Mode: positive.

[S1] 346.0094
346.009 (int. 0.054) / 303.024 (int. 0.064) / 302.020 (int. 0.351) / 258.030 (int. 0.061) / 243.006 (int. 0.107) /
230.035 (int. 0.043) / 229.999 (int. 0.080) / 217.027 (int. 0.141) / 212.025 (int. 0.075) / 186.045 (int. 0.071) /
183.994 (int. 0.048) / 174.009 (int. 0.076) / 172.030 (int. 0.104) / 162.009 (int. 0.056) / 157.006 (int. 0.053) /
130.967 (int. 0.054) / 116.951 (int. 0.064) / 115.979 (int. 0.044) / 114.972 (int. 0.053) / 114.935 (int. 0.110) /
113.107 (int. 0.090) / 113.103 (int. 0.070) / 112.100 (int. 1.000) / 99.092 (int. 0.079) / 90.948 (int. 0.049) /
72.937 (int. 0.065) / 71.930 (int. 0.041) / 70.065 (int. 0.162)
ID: Mass differences fit CO2 to 302.020. Fragments with one fitting formula: 113.107 C6H13N2+, 99.092 C5H11N2+, 70.065 C4H8N+. Often a marker: 70.065 (proline immonium); isomers are possible. Eluted at 1.4 min.

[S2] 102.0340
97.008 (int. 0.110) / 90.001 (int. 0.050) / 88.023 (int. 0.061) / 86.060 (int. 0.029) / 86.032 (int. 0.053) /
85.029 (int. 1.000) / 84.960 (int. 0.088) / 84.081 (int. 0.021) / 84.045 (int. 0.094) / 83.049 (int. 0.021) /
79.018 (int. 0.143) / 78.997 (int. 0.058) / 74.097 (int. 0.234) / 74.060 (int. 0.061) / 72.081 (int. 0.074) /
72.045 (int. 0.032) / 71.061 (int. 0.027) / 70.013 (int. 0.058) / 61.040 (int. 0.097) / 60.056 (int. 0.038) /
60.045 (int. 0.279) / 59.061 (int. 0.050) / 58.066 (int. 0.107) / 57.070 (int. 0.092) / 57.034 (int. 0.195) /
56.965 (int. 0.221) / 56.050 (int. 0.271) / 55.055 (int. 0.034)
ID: Not annotated. Eluted at 1.4 min.

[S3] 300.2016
283.175 (int. 0.279) C12H27O7+ / 243.006 (int. 0.076) / 191.047 (int. 0.052) / 180.181 (int. 0.059) / 177.112 (int. 0.089) /
164.063 (int. 0.054) / 158.069 (int. 0.042) / 148.923 (int. 0.048) / 134.090 (int. 0.089) / 133.086 (int. 0.385) C6H13O3+ /
114.067 (int. 0.043) / 112.100 (int. 0.403) / 106.135 (int. 0.049) / 99.092 (int. 0.043) / 90.063 (int. 0.062) /
89.060 (int. 1.000) C4H9O2+ / 70.065 (int. 0.086)
ID: [M+NH4]+ of C12H26O7; a weak lead is Hexaethylene glycol, OCCOCCOCCOCCOCCOCCO or something close to it. This scan alone may not settle the call. Confidence 0.54. Eluted at 1.6 min.
Possible structures for C12H26O7 [M+NH4]+ (probability): 27% Hexaethylene glycol, OCCOCCOCCOCCOCCOCCO; 73% other

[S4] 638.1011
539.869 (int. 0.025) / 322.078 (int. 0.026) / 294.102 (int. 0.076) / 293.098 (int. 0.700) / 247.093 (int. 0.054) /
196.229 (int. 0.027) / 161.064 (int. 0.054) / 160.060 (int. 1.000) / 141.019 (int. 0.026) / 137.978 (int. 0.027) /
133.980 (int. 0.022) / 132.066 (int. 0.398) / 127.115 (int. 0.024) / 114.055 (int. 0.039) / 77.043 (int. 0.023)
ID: Fragments with one fitting formula: 160.060 C6H10NO4+, 132.066 C5H10NO3+. Eluted at 1.6 min.

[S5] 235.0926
235.093 (int. 0.279) C8H15N2O6+ precursor / 217.082 (int. 0.146) C8H13N2O5+ / 189.087 (int. 0.213) C7H13N2O4+ / 171.077 (int. 0.023) / 161.064 (int. 0.028) /
160.060 (int. 0.363) C6H10NO4+ from *CCN(CC(=O)O)CC(=O)O / 143.082 (int. 0.035) / 132.066 (int. 0.307) C5H10NO3+ / 114.055 (int. 0.033) / 103.058 (int. 0.043) /
102.055 (int. 1.000) C4H8NO2+ from *CCNCC(=O)O / 88.039 (int. 0.031) / 86.060 (int. 0.031) / 56.050 (int. 0.261) C3H6N+
ID: [M+H]+ of C8H14N2O6, probably Ethylenediaminetriacetic acid, O=C(O)CNCCN(CC(=O)O)CC(=O)O. Likely class: Carboxylic acids and derivatives. Confidence 0.71. Eluted at 1.6 min.
Possible structures for C8H14N2O6 [M+H]+ (probability): 71% Ethylenediaminetriacetic acid, O=C(O)CNCCN(CC(=O)O)CC(=O)O; 29% other

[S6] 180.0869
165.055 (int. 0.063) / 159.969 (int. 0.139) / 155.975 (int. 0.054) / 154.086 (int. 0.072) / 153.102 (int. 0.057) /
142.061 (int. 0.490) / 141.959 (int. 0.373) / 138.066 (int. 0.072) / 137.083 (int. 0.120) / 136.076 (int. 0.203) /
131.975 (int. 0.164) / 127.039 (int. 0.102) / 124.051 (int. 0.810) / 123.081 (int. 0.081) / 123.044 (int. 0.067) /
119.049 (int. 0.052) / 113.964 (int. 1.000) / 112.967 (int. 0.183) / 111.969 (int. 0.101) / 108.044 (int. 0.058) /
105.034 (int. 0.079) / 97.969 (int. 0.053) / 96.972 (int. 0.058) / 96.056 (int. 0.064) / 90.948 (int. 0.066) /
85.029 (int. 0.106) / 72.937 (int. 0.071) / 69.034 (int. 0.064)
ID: The ion is C6H14NO5+. This scan alone may not settle the call. Some main peaks are unassigned, so the spectrum may be mixed. Eluted at 1.3 min.

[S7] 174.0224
174.022 (int. 0.508) C6H8NO3S+ precursor / 166.027 (int. 0.177) / 158.093 (int. 0.081) / 158.003 (int. 0.127) C6H6O3S+• / 152.029 (int. 0.129) /
149.962 (int. 0.088) / 146.060 (int. 0.533) / 145.098 (int. 0.101) / 139.039 (int. 0.310) / 138.021 (int. 0.185) /
132.012 (int. 0.518) C4H6NO2S+ / 130.098 (int. 0.089) / 130.066 (int. 0.072) / 130.050 (int. 0.390) C5H8NO3+ / 128.144 (int. 0.103) /
128.017 (int. 0.987) C5H6NOS+ / 127.051 (int. 0.093) / 125.003 (int. 0.368) / 116.071 (int. 0.164) / 106.992 (int. 0.267) /
102.055 (int. 0.753) C4H8NO2+ / 100.112 (int. 0.169) / 91.889 (int. 0.149) / 86.006 (int. 1.000) C3H4NS+ / 72.045 (int. 0.190) C3H6NO+ /
70.065 (int. 0.280) C4H8N+ / 60.056 (int. 0.316) / 58.066 (int. 0.109) C3H8N+
ID: The ion is C6H8NO3S+. This scan alone may not settle the call. Confidence 0.95. Eluted at 1.3 min.
Possible structures for C6H7NO3S [M+H]+ (probability): 14% CC(=O)C1=NC(C(=O)O)CS1 (in silico); 10% 7-oxo-4-thia-1-azabicyclo[3.2.0]heptane-2-carboxylic acid, O=C(O)C1CSC2CC(=O)N21; 4% 7-oxo-4-thia-1-azabicyclo[3.2.0]heptane-3-carboxylic acid, O=C(O)C1CN2C(=O)CC2S1; 72% other

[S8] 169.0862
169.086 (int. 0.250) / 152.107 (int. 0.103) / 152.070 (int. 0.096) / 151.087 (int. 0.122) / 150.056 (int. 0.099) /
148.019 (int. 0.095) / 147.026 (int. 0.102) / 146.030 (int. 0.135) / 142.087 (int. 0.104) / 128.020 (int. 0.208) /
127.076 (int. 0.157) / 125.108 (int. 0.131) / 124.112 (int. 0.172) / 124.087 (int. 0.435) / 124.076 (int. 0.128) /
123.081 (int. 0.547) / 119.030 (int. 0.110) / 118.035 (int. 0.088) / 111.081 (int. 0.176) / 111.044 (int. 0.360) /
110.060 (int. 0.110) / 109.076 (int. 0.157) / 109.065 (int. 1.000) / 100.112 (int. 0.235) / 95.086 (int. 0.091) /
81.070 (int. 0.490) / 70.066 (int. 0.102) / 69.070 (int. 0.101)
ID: Mass differences fit C2H2O to 127.076, CH2O2 to 123.081, C2H4O2 to 109.065. Fragments with one fitting formula: 127.076 C7H11O2+, 124.087 C6H10N3+, 124.076 C7H10NO+, 123.081 C8H11O+, 111.081 C7H11O+, 111.044 C6H7O2+, 110.060 C6H8NO+, 109.076 C6H9N2+, 109.065 C7H9O+, 95.086 C7H11+, 81.070 C6H9+, 69.070 C5H9+. Eluted at 1.5 min.

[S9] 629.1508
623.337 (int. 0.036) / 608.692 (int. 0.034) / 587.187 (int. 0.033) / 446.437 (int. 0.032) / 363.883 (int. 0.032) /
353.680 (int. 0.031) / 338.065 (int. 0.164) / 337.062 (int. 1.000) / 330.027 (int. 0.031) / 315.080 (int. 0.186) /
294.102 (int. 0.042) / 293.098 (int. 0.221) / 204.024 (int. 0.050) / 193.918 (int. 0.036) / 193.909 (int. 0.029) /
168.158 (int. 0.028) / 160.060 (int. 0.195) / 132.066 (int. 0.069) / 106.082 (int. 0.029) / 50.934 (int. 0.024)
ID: Fragments with one fitting formula: 160.060 C6H10NO4+, 132.066 C5H10NO3+. Eluted at 1.3 min.

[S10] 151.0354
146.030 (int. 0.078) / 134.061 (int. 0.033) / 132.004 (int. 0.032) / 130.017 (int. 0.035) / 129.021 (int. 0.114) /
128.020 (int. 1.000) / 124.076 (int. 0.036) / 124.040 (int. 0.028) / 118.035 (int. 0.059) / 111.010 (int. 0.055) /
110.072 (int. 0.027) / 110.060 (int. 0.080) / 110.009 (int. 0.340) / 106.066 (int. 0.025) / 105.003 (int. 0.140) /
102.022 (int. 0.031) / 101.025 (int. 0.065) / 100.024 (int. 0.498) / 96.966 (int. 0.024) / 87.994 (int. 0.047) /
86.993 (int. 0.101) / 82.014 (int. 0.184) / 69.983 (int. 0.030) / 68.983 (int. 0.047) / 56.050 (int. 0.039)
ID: Reads as magnesium adduct ion (MgC5H7N2O2+). Confidence 0.79. Eluted at 1.5 min.

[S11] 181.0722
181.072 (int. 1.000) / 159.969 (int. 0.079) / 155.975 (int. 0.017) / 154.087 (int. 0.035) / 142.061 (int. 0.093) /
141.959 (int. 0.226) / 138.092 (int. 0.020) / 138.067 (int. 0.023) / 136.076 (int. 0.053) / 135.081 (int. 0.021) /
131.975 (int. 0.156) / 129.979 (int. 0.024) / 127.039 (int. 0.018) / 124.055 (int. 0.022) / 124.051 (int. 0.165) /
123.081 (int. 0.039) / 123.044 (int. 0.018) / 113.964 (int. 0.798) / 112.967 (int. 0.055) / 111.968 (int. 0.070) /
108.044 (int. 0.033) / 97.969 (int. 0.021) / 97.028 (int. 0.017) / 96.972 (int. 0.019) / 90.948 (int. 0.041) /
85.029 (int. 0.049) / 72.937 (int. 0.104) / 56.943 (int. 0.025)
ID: The ion is C7H9N4O2+. Some main peaks are unassigned, so the spectrum may be mixed. Eluted at 1.5 min.

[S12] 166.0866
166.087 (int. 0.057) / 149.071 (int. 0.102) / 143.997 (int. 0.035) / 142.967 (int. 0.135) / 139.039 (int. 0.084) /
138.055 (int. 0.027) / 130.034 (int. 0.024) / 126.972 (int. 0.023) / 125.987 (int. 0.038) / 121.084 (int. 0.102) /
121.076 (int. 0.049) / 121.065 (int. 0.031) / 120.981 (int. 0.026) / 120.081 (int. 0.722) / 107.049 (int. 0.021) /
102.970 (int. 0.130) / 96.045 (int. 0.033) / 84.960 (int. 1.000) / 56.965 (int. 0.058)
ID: The ion is C9H12NO2+. Some main peaks are unassigned, so the spectrum may be mixed. Eluted at 1.4 min.

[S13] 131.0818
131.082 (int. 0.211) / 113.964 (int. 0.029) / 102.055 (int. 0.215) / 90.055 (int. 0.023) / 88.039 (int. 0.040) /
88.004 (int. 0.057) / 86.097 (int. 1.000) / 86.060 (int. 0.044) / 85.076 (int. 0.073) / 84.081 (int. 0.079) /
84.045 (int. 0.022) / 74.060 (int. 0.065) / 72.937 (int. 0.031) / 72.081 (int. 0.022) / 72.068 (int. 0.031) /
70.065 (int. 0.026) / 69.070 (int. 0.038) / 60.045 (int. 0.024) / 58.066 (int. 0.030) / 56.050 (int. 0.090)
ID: C5H11N2O2+; most likely C5H10N2O2 as [M+H]+. No structure assigned. Some main peaks are unassigned, so the spectrum may be mixed. Eluted at 1.4 min.

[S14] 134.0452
134.045 (int. 0.024) C4H8NO4+ precursor / 125.003 (int. 0.081) / 118.923 (int. 0.021) / 116.071 (int. 0.069) / 115.964 (int. 0.049) /
106.992 (int. 0.078) / 97.008 (int. 0.049) / 94.064 (int. 0.020) / 91.054 (int. 0.031) / 89.043 (int. 0.042) /
88.039 (int. 1.000) C3H6NO2+ / 87.100 (int. 0.152) / 86.097 (int. 0.033) / 79.054 (int. 0.026) / 78.997 (int. 0.024) /
74.938 (int. 0.032) / 72.081 (int. 0.029) / 70.065 (int. 0.141) / 69.034 (int. 0.034) / 60.045 (int. 0.288) C2H6NO+ /
59.050 (int. 0.027)
ID: [M+H]+ of C4H7NO4, probably Iminodiacetic acid, O=C(O)CNCC(=O)O. Likely class: Carboxylic acids and derivatives. Confidence 0.80. Eluted at 1.4 min.
Possible structures for C4H7NO4 [M+H]+ (probability): 80% Iminodiacetic acid, O=C(O)CNCC(=O)O; 20% other

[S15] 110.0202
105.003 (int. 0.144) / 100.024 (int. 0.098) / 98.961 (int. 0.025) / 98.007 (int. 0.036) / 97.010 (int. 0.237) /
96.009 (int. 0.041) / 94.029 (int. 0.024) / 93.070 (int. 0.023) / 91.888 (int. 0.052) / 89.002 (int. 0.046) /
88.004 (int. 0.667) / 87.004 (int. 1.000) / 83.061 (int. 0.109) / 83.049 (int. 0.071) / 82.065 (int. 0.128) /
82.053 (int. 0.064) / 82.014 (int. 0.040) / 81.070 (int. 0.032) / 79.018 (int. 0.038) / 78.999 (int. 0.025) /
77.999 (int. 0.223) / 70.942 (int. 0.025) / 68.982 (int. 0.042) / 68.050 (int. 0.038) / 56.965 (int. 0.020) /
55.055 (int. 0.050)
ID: Reads as magnesium adduct ion (MgC2H4N3O+). Confidence 0.91. Eluted at 1.5 min.

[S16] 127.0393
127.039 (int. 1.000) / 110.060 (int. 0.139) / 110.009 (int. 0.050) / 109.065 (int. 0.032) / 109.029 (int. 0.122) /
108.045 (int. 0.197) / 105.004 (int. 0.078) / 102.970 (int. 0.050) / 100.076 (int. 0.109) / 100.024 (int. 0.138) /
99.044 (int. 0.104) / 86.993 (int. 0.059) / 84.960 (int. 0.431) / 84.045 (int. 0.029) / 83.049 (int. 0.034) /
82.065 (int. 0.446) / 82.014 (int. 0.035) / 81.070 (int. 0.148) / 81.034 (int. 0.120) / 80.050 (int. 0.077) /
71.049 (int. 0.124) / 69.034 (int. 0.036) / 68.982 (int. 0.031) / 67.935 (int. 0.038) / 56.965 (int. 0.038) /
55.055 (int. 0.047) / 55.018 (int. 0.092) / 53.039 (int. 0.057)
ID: Ion formula probably C6H7O3+. This scan alone may not settle the call. Eluted at 1.5 min.

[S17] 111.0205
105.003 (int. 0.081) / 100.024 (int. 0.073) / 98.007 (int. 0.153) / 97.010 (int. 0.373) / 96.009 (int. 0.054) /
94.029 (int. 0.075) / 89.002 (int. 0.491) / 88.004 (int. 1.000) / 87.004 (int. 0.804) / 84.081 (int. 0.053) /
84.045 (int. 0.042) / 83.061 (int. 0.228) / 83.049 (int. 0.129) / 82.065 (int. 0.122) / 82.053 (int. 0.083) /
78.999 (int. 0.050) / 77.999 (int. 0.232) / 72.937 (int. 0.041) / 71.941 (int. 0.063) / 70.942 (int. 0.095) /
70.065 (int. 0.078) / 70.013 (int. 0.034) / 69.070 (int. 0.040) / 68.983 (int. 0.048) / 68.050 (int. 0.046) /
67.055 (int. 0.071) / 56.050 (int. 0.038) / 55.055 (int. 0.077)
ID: No confident match or formula. Eluted at 1.4 min.

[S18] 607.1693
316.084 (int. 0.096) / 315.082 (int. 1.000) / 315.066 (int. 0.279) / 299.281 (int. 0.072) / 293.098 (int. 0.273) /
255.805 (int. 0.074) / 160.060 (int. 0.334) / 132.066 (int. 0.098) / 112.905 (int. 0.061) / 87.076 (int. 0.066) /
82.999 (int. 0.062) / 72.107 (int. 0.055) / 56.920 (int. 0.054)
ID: Fragments with one fitting formula: 132.066 C5H10NO3+. Candidate ion formulas, none certain: C32H28N2NaO9+ (score 0.38, explains 65%). Eluted at 1.3 min.

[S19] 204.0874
204.087 (int. 0.039) C8H14NO5+ precursor / 188.071 (int. 0.579) / 177.087 (int. 0.063) / 169.086 (int. 0.100) / 167.925 (int. 0.034) /
163.940 (int. 0.033) / 160.061 (int. 0.047) C6H10NO4+ / 159.091 (int. 0.033) / 159.076 (int. 0.036) / 146.060 (int. 0.368) /
146.028 (int. 0.059) / 145.050 (int. 0.043) C6H9O4+ / 138.055 (int. 0.039) / 136.828 (int. 0.027) / 132.066 (int. 0.033) /
130.050 (int. 1.000) C5H8NO3+ / 116.071 (int. 0.033) / 109.065 (int. 0.136) C7H9O+ / 102.055 (int. 0.138) C4H8NO2+ / 85.029 (int. 0.182) C4H5O2+ /
72.081 (int. 0.093) C4H10N+ / 72.045 (int. 0.029) / 66.940 (int. 0.025) / 60.045 (int. 0.509) C2H6NO+ / 56.050 (int. 0.055) C3H6N+
ID: Ion formula probably C8H14NO5+. This scan alone may not settle the call. Confidence 0.69. Eluted at 1.5 min.

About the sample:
Source: Homo sapiens
MS platform: Q Exactive
Study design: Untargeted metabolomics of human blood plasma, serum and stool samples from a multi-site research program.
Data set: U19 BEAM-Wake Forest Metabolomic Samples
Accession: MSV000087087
